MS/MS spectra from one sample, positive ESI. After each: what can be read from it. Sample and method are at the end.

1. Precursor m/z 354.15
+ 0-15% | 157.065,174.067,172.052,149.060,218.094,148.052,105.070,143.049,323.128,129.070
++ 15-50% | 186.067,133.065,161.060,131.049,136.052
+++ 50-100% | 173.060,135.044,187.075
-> By mass alone: 105.070 C8H9+. No confident formula. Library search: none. RT 290 s.

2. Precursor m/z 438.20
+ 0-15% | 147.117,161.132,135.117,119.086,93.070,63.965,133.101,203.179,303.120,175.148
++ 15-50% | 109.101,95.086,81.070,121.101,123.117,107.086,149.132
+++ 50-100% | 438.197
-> By mass alone: 161.132 C12H17+, 149.132 C11H17+, 123.117 C9H15+, 119.086 C9H11+, 109.101 C8H13+, 107.086 C8H11+, 95.086 C7H11+, 93.070 C7H9+, 81.070 C6H9+. No confident formula. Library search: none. RT 291 s.

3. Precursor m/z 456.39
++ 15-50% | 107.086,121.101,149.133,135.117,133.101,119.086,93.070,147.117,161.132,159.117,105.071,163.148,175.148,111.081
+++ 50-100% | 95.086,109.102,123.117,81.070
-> Best ion formula, uncertain: C31H51O2+. What was isolated is the M+1 isotope of that ion. Confidence 0.77. RT 292 s.

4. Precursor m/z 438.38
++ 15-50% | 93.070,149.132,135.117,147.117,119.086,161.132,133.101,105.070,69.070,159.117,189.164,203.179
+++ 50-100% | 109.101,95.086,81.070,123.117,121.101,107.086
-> By mass alone: 161.132 C12H17+, 159.117 C12H15+, 149.132 C11H17+, 123.117 C9H15+, 119.086 C9H11+, 109.101 C8H13+, 107.086 C8H11+, 105.070 C8H9+, 95.086 C7H11+, 93.070 C7H9+, 81.070 C6H9+, 69.070 C5H9+. No confident formula. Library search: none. RT 292 s.

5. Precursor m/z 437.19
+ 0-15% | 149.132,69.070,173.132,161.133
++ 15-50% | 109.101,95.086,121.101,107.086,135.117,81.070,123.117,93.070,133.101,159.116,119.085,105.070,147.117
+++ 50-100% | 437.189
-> By mass alone: 173.132 C13H17+, 161.133 C12H17+, 123.117 C9H15+, 119.085 C9H11+, 109.101 C8H13+, 107.086 C8H11+, 105.070 C8H9+, 95.086 C7H11+, 93.070 C7H9+, 81.070 C6H9+, 69.070 C5H9+. No confident formula. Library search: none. RT 294 s.

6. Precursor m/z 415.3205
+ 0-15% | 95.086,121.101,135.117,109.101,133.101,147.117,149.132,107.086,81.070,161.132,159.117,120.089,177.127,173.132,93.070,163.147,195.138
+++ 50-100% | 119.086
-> By mass alone: 173.132 C13H17+, 159.117 C12H15+, 149.132 C11H17+, 119.086 C9H11+, 109.101 C8H13+, 107.086 C8H11+, 95.086 C7H11+, 93.070 C7H9+, 81.070 C6H9+. No confident formula. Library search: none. RT 294 s.

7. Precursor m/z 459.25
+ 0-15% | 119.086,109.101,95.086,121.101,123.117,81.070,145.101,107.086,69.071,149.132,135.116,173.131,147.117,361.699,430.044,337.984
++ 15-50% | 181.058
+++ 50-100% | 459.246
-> By mass alone: 149.132 C11H17+, 123.117 C9H15+, 119.086 C9H11+, 109.101 C8H13+, 107.086 C8H11+, 95.086 C7H11+, 81.070 C6H9+. No confident formula. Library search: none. RT 295 s.

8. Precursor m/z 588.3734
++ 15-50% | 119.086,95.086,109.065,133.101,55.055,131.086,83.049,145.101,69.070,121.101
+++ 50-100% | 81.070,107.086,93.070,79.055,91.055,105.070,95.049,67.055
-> By mass alone: 131.086 C10H11+, 119.086 C9H11+, 109.065 C7H9O+, 107.086 C8H11+, 105.070 C8H9+, 95.086 C7H11+, 95.049 C6H7O+, 93.070 C7H9+, 91.055 C7H7+, 83.049 C5H7O+, 81.070 C6H9+, 79.055 C6H7+, 69.070 C5H9+, 67.055 C5H7+, 55.055 C4H7+. No confident formula. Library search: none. RT 296 s.

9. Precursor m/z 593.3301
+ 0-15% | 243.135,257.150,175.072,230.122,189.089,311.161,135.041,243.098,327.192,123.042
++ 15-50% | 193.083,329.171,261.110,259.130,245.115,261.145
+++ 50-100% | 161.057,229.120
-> No confident formula. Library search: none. RT 296 s.

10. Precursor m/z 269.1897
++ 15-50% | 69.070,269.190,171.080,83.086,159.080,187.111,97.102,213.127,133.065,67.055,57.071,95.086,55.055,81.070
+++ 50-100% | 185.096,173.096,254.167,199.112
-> By mass alone: 97.102 C7H13+, 95.086 C7H11+, 83.086 C6H11+, 81.070 C6H9+, 69.070 C5H9+, 67.055 C5H7+, 57.071 C4H9+, 55.055 C4H7+. No confident formula. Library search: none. RT 297 s.

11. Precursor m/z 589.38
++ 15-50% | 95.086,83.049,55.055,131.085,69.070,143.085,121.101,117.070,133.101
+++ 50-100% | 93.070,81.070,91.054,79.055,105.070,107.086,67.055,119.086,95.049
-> Best ion formula, uncertain: C30H54NO10+. What was isolated is the M+1 isotope of that ion. Confidence 0.68. RT 298 s.

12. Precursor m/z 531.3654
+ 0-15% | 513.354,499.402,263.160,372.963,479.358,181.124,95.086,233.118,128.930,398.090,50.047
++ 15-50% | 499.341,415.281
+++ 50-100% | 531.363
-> By mass alone: 95.086 C7H11+. No confident formula. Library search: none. RT 301 s.

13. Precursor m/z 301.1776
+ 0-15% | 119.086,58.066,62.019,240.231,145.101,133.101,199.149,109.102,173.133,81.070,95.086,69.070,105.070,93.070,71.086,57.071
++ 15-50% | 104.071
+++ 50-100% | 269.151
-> By mass alone: 173.133 C13H17+, 119.086 C9H11+, 109.102 C8H13+, 105.070 C8H9+, 104.071 C4H10NO2+, 95.086 C7H11+, 93.070 C7H9+, 81.070 C6H9+, 71.086 C5H11+, 69.070 C5H9+, 58.066 C3H8N+. No confident formula. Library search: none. RT 309 s.

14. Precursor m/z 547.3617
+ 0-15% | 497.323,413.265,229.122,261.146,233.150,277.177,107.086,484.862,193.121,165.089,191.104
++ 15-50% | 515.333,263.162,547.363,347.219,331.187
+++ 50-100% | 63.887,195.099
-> By mass alone: 107.086 C8H11+. No confident formula. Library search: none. RT 314 s.

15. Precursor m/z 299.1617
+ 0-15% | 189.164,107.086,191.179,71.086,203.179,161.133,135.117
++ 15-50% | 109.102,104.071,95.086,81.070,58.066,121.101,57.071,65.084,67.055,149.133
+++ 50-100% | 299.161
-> By mass alone: 161.133 C12H17+, 149.133 C11H17+, 109.102 C8H13+, 107.086 C8H11+, 104.071 C4H10NO2+, 95.086 C7H11+, 81.070 C6H9+, 71.086 C5H11+, 67.055 C5H7+, 58.066 C3H8N+. No confident formula. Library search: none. RT 321 s.

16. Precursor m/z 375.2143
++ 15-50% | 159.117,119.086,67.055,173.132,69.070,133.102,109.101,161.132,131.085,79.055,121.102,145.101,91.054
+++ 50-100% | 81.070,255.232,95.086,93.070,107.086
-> By mass alone: 173.132 C13H17+, 159.117 C12H15+, 145.101 C11H13+, 131.085 C10H11+, 119.086 C9H11+, 109.101 C8H13+, 107.086 C8H11+, 95.086 C7H11+, 93.070 C7H9+, 91.054 C7H7+, 81.070 C6H9+, 79.055 C6H7+, 69.070 C5H9+, 67.055 C5H7+. No confident formula. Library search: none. RT 332 s.

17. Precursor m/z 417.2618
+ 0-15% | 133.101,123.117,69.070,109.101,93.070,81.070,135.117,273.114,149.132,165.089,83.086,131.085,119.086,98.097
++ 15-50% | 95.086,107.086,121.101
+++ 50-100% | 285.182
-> By mass alone: 149.132 C11H17+, 131.085 C10H11+, 123.117 C9H15+, 119.086 C9H11+, 109.101 C8H13+, 107.086 C8H11+, 98.097 C6H12N+, 95.086 C7H11+, 93.070 C7H9+, 83.086 C6H11+, 81.070 C6H9+, 69.070 C5H9+. No confident formula. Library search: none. RT 334 s.

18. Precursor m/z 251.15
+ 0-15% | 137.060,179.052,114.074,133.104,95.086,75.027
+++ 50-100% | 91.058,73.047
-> Reads as metal adduct ion. Confidence 0.86. RT 336 s.

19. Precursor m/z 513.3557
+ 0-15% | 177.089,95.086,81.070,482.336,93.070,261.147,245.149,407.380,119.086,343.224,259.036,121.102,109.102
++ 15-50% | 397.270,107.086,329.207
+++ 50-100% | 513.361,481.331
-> By mass alone: 119.086 C9H11+, 109.102 C8H13+, 107.086 C8H11+, 95.086 C7H11+, 93.070 C7H9+, 81.070 C6H9+. No confident formula. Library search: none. RT 339 s.

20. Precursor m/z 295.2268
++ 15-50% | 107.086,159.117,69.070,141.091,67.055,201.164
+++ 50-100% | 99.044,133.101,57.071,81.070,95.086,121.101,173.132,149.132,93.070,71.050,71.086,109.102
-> By mass alone: 149.132 C11H17+, 109.102 C8H13+, 107.086 C8H11+, 99.044 C5H7O2+, 95.086 C7H11+, 93.070 C7H9+, 81.070 C6H9+, 71.086 C5H11+, 71.050 C4H7O+, 69.070 C5H9+, 67.055 C5H7+. No confident formula. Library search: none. RT 340 s.

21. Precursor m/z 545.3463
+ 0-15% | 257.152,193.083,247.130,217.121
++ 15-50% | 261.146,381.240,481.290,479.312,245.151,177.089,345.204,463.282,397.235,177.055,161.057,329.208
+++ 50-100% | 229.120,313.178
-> No confident formula. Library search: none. RT 342 s.

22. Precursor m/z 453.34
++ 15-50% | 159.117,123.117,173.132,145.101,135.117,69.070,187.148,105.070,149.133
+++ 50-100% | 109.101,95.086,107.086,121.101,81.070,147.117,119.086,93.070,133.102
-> By mass alone: 173.132 C13H17+, 159.117 C12H15+, 149.133 C11H17+, 145.101 C11H13+, 123.117 C9H15+, 119.086 C9H11+, 109.101 C8H13+, 107.086 C8H11+, 105.070 C8H9+, 95.086 C7H11+, 93.070 C7H9+, 81.070 C6H9+, 69.070 C5H9+. No confident formula. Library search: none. RT 349 s.

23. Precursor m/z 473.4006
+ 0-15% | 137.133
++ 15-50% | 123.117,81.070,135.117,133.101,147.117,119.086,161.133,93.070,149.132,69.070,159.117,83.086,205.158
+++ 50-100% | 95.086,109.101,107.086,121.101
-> By mass alone: 161.133 C12H17+, 159.117 C12H15+, 149.132 C11H17+, 137.133 C10H17+, 123.117 C9H15+, 119.086 C9H11+, 109.101 C8H13+, 107.086 C8H11+, 95.086 C7H11+, 93.070 C7H9+, 83.086 C6H11+, 81.070 C6H9+, 69.070 C5H9+. No confident formula. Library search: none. RT 352 s.

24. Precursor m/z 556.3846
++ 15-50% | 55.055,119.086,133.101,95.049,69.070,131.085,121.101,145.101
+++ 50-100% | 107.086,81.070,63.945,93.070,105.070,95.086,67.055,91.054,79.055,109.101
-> By mass alone: 131.085 C10H11+, 119.086 C9H11+, 109.101 C8H13+, 107.086 C8H11+, 105.070 C8H9+, 95.086 C7H11+, 95.049 C6H7O+, 93.070 C7H9+, 91.054 C7H7+, 81.070 C6H9+, 79.055 C6H7+, 69.070 C5H9+, 67.055 C5H7+. No confident formula. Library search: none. RT 354 s.

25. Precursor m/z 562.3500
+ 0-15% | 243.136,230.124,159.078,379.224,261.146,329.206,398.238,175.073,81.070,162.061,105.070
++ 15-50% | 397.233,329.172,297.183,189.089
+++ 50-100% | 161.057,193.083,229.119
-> By mass alone: 105.070 C8H9+, 81.070 C6H9+. No confident formula. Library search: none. RT 355 s.

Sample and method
Source: Euphorbiaceae
MS platform: Q-Exactive Plus
Preparation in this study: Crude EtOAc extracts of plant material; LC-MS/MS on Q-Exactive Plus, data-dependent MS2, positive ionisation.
Material: plant crude extract
Extract: ethyl acetate
Method: Q-Exactive Plus, ddMS2, positive mode
Setting: New Caledonia
Dataset: New Caledonian Euphorbiaceae part2
